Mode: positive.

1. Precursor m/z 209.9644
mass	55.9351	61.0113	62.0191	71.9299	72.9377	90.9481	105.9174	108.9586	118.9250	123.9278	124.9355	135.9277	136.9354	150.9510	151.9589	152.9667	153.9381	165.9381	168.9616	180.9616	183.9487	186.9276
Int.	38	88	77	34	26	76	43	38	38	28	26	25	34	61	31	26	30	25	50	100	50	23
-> Reads as inorganic or metal-containing ion. (p = 0.80). RT 0.7 min.

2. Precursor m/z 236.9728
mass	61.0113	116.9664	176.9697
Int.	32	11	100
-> Reads as inorganic or metal-containing ion. (p = 0.80). RT 0.7 min.

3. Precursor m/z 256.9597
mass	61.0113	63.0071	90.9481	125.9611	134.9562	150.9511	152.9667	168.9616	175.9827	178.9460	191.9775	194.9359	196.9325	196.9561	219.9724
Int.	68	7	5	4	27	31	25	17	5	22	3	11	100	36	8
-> Reads as inorganic or metal-containing ion. (p = 0.80). RT 0.7 min.

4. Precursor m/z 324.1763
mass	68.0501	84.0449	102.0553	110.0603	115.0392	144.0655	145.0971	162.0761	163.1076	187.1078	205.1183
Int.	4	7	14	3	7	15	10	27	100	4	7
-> C12H26N3O7+; most likely C12H25N3O7 as [M+H]+. No structure assigned. Class: Organooxygen compounds. (p = 0.99). RT 0.7 min.
Chance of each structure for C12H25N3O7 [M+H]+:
- 4-O-(6-Amino-6-deoxy-glucopyranosyl)-2-deoxy-streptamine, NCC1OC(OC2C(N)CC(N)C(O)C2O)C(O)C(O)C1O: 0.27
- Paromamine, NC1CC(N)C(OC2OC(CO)C(O)C(O)C2N)C(O)C1O: 0.21
- Tobramycin, fragment AB or degraded, NC1CC(N)C(OC2OC(CO)C(O)C(N)C2O)C(O)C1O: 0.10
- something else: 0.42
Fragment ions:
- m/z 205.1183 C8H17N2O4+
- m/z 187.1078 C8H15N2O3+
- m/z 163.1076 C6H15N2O3+
- m/z 162.0761 C6H12NO4+
- m/z 145.0971 C6H13N2O2+
- m/z 144.0655 C6H10NO3+
- m/z 115.0392 C5H7O3+
- m/z 102.0553 C4H8NO2+
- m/z 84.0449 C4H6NO+
- m/z 68.0501 C4H6N+

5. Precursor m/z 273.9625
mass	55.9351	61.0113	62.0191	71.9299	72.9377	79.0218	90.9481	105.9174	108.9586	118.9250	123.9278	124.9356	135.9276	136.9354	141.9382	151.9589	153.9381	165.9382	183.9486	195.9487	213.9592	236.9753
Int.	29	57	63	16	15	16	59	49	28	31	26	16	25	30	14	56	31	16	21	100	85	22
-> Reads as inorganic or metal-containing ion. (p = 0.80). RT 0.7 min.

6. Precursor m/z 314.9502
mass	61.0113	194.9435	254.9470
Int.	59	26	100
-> Reads as inorganic or metal-containing ion. (p = 0.80). RT 0.7 min.

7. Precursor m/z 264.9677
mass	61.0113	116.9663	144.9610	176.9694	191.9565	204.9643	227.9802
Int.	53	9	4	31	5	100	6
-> Reads as inorganic or metal-containing ion. (p = 0.80). RT 0.8 min.

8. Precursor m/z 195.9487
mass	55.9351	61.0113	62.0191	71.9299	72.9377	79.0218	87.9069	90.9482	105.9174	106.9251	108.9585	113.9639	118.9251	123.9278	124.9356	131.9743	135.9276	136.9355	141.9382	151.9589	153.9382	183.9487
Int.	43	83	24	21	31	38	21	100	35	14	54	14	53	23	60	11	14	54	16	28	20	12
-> Reads as inorganic or metal-containing ion. (p = 0.80). RT 0.8 min.

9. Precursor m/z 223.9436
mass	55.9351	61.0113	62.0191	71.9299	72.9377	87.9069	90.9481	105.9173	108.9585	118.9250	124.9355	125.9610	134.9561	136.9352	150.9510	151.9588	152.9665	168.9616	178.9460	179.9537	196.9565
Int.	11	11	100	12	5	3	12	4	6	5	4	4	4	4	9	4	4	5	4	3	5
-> Reads as inorganic or metal-containing ion. (p = 0.80). RT 0.8 min.

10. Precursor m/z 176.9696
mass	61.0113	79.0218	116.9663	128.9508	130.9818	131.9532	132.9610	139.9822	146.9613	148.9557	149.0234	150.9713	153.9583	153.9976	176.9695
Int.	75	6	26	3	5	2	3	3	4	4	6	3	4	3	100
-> Reads as inorganic or metal-containing ion. (p = 0.80). RT 0.8 min.

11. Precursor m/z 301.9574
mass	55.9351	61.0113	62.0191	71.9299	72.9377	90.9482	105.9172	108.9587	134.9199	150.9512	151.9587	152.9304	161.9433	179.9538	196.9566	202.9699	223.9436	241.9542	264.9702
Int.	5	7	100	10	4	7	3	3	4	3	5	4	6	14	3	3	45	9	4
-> Reads as inorganic or metal-containing ion. (p = 0.80). RT 0.8 min.

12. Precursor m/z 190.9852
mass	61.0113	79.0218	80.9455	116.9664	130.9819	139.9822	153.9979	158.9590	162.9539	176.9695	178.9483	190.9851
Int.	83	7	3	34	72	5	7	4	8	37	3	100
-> Reads as inorganic or metal-containing ion. (p = 0.80). RT 0.8 min.

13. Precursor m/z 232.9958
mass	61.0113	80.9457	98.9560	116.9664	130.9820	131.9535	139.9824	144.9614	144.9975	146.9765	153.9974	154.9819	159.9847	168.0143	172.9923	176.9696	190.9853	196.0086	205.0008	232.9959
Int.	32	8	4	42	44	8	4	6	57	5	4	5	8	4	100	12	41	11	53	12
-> Reads as inorganic or metal-containing ion. This scan alone may not settle the call. (p = 0.78). RT 0.8 min.

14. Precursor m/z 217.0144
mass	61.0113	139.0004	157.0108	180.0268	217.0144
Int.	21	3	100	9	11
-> Ion formula probably C6H10NaO5S+. The call may need more than this one scan. (p = 0.67). RT 0.8 min.
Fragment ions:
- m/z 217.0144 precursor
- m/z 157.0108 C4H6NaO5+
- m/z 61.0113 C2H5S+

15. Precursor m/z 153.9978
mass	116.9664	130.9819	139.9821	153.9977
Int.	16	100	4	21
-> Reads as inorganic or metal-containing ion. (p = 0.80). RT 0.8 min.

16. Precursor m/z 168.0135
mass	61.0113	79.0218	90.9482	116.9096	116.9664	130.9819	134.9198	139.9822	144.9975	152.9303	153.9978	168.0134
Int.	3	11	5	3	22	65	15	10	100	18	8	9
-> Reads as inorganic or metal-containing ion. This scan alone may not settle the call. (p = 0.78). RT 0.8 min.

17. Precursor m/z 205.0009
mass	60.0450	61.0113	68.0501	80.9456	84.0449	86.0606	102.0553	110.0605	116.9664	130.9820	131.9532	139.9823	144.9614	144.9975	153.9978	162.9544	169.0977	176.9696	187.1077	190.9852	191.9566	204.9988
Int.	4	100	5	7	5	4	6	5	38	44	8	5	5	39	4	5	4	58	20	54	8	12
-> Reads as inorganic or metal-containing ion. (p = 0.80). RT 0.8 min.

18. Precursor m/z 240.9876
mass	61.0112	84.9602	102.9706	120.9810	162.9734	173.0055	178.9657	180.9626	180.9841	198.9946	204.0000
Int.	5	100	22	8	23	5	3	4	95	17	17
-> Reads as inorganic or metal-containing ion. (p = 0.80). RT 0.9 min.

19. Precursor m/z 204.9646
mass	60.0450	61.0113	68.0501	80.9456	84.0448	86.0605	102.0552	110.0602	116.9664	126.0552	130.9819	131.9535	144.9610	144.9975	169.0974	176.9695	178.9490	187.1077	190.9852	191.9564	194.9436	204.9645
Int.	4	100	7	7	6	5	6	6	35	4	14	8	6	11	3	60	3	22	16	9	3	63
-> Reads as inorganic or metal-containing ion. (p = 0.80). RT 0.9 min.

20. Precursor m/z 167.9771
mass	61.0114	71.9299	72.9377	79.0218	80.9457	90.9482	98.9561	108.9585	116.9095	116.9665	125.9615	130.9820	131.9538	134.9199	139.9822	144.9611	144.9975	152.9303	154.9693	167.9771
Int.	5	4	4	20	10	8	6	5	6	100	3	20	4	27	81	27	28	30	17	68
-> Reads as inorganic or metal-containing ion. (p = 0.80). RT 0.9 min.

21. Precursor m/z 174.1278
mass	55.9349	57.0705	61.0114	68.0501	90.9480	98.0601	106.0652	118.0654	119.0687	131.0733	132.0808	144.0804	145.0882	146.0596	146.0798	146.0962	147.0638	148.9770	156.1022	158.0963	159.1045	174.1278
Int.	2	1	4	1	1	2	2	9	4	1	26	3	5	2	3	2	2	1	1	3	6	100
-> [M+H]+ of C12H15N, probably 2,2,4-Trimethyl-1,2-dihydroquinoline, CC1=CC(C)(C)Nc2ccccc21. Class: Quinolines and derivatives. (p = 0.86). RT 0.9 min.
Chance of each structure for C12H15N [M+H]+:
- 2,2,4-Trimethyl-1,2-dihydroquinoline, CC1=CC(C)(C)Nc2ccccc21: 0.86
- something else: 0.14
Fragment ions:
- m/z 174.1278 precursor
- m/z 159.1045 C11H13N+•
- m/z 158.0963 C11H12N+
- m/z 146.0962 C10H12N+
- m/z 145.0882 C10H11N+•
- m/z 144.0804 C10H10N+
- m/z 132.0808 C9H10N+
- m/z 118.0654 C8H8N+
- m/z 106.0652 C7H8N+
- m/z 68.0501 C4H6N+
- m/z 57.0705 C4H9+

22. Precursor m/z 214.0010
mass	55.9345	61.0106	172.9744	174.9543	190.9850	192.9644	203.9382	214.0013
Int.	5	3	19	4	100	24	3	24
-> Reads as inorganic or metal-containing ion. (p = 0.80). RT 1.0 min.

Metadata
Acquired on: Q Exactive HF
Preparation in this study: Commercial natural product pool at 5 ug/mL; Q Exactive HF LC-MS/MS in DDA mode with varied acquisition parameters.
Sample: method: DDA, AGC target 1E6; material: commercial natural products pool; dose: 5 ug/mL
Study: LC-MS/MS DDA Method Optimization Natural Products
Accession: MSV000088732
